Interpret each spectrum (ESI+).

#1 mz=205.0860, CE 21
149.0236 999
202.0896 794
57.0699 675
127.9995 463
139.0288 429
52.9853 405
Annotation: Ion formula probably C12H13O3+. Retention 29.6 min.

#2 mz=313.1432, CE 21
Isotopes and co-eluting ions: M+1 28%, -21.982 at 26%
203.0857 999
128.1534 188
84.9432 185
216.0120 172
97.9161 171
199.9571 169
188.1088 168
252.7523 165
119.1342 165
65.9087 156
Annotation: Ion formula probably C19H21O4+. A better scan would help confirm this. Some main peaks are unassigned, so the spectrum may be mixed. Retention 29.6 min.

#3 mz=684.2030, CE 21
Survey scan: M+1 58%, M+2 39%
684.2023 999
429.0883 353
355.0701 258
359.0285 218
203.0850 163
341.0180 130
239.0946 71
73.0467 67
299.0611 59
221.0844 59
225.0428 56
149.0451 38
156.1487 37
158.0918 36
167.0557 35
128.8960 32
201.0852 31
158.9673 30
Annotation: Likely siloxane background ion. Confidence 0.95. Retention 29.6 min.

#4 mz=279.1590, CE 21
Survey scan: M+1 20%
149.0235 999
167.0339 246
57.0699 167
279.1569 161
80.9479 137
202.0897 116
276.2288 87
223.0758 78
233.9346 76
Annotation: Tentatively MEHP, CCCCC(CC)COC(=O)c1ccccc1C(=O)O (C16H22O4, [M+H]+). Confidence 0.64. Retention 29.6 min.
Candidates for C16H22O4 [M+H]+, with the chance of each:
- 0.64 MEHP, CCCCC(CC)COC(=O)c1ccccc1C(=O)O
- 0.04 Octyl hydrogen phthalate, CCCCCCCCOC(=O)c1ccccc1C(=O)O
- 0.32 not listed
Fragment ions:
- m/z 279.1569 precursor
- m/z 167.0339 C8H7O4+
- m/z 149.0235 C8H5O3+
- m/z 57.0699 C4H9+

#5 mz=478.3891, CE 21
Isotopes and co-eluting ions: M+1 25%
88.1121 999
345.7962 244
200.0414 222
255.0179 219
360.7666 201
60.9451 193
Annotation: Ion formula probably C29H52NO4+. Some main peaks are unassigned, so the spectrum may be mixed. Retention 29.6 min.

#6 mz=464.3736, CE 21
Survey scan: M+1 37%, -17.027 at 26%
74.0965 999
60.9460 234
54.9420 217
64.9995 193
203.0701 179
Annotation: Ion formula probably C28H50NO4+. A better scan would help confirm this. Confidence 0.72. Retention 29.6 min.
Fragment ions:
- m/z 203.0701 C12H11O3+
- m/z 74.0965 C4H12N+

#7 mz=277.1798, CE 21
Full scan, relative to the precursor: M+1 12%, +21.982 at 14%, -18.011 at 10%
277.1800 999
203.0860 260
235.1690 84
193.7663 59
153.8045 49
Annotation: Ion formula probably C17H25O3+. A better scan would help confirm this. Retention 29.6 min.

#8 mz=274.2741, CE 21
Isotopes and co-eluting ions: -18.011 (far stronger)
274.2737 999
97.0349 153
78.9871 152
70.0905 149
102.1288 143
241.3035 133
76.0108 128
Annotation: Ion formula probably C16H36NO2+. Retention 29.6 min.

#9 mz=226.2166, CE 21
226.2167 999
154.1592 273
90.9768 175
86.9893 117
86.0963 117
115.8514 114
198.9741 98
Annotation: Ion C14H28NO+, likely [M+H]+ of C14H27NO; structure open. The spectrum may be mixed. Retention 29.6 min.

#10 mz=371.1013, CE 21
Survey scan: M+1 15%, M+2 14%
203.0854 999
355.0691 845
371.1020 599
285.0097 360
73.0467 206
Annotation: Likely siloxane background ion. Confidence 0.95. Retention 29.6 min.

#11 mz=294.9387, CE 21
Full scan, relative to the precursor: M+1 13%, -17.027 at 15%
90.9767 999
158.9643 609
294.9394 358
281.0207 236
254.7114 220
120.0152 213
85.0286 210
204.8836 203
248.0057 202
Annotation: Probably not a sample metabolite as such: salt cluster ion, C4H4O8Na5+. A better scan would help confirm this. Confidence 0.95. Retention 29.6 min.

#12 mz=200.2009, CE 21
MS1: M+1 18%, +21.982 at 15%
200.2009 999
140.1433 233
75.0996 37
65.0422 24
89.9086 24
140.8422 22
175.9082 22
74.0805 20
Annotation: Ion C12H26NO+, likely [M+H]+ of C12H25NO; structure open. Confidence 0.86. Retention 29.6 min.
Fragment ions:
- m/z 200.2009 precursor
- m/z 140.1433 C9H18N+ loss of C3H8O

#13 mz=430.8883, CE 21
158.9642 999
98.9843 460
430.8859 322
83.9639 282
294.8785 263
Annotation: Likely inorganic or metal-containing ion. Confidence 0.65. The spectrum may be mixed. Retention 29.7 min.

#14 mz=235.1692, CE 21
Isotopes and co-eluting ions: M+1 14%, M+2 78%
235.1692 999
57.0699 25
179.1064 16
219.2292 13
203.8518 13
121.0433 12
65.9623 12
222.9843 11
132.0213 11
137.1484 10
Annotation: Ion formula probably C15H23O2+. Retention 29.7 min.

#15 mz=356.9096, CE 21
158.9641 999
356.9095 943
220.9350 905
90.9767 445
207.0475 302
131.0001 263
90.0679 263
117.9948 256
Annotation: Likely inorganic or metal-containing ion. A better scan would help confirm this. Confidence 0.78. Retention 29.7 min.

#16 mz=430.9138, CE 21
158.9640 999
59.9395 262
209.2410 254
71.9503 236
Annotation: Likely inorganic or metal-containing ion. Confidence 0.65. The spectrum may be mixed. Retention 29.7 min.

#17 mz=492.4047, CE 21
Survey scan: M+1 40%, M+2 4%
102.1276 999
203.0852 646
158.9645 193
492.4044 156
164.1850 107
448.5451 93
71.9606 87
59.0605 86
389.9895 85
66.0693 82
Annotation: Ion formula probably C30H54NO4+. A better scan would help confirm this. Confidence 0.79. Retention 29.7 min.
Fragment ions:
- m/z 492.4044 precursor
- m/z 102.1276 C6H16N+

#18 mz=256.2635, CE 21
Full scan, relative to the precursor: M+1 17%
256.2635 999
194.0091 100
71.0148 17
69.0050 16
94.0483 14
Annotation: Ion formula probably C16H34NO+. Retention 29.7 min.

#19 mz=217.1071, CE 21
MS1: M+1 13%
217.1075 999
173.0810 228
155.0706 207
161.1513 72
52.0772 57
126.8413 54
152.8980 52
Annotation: Unassigned. Retention 29.7 min.

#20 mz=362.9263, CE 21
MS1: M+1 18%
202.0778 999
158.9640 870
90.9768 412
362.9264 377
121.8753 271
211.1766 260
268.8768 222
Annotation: Probably not a sample metabolite as such: salt cluster ion, C5HO6F6Na4+. Confidence 0.87. Retention 29.7 min.

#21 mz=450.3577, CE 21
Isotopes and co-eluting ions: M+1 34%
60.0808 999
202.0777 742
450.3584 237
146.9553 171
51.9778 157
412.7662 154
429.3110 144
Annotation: Ion formula probably C27H48NO4+. A better scan would help confirm this. Retention 29.7 min.

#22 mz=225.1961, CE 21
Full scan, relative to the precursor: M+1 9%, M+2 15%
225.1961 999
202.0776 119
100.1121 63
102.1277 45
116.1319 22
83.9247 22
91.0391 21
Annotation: Ion formula probably C13H25N2O+. Retention 29.7 min.

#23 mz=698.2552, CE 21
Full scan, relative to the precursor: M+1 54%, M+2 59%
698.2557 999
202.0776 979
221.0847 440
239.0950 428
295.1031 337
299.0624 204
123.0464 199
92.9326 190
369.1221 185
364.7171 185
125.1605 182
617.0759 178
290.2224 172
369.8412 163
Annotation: Likely siloxane background ion. A better scan would help confirm this. Confidence 0.93. Retention 29.7 min.

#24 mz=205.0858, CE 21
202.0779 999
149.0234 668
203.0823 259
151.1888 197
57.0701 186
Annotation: Ion formula probably C12H13O3+. Retention 29.7 min.

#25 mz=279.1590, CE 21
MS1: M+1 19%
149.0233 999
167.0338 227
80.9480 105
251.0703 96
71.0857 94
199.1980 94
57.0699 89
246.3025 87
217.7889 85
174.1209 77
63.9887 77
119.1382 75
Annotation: Ion C16H23O4+, likely [M+H]+ of C16H22O4; structure open. Class: Benzene and substituted derivatives. A better scan would help confirm this. Confidence 0.93. Retention 29.7 min.
Candidates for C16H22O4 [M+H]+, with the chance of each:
- 0.30 Dibutyl phthalate, CCCCOC(=O)c1ccccc1C(=O)OCCCC
- 0.11 Diisobutyl phthalate, CC(C)COC(=O)c1ccccc1C(=O)OCC(C)C
- 0.03 Dibutyl terephthalate, CCCCOC(=O)c1ccc(C(=O)OCCCC)cc1
- 0.56 not listed
Fragment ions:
- m/z 167.0338 C8H7O4+
- m/z 149.0233 C8H5O3+
- m/z 71.0857 C5H11+
- m/z 57.0699 C4H9+

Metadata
Species: Homo sapiens; human cytomegalovirus
MS platform: Thermo Orbitrap Exploris 240
Preparation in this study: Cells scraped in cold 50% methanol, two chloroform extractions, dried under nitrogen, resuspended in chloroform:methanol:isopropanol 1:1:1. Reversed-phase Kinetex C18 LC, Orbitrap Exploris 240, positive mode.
Run details: method: positive mode, reversed phase C18; strain: primary human foreskin fibroblasts (HFF); material: cultured primary fibroblast cells; treatment: HCMV infection with vehicle (water); time: 72 hours post infection
Project: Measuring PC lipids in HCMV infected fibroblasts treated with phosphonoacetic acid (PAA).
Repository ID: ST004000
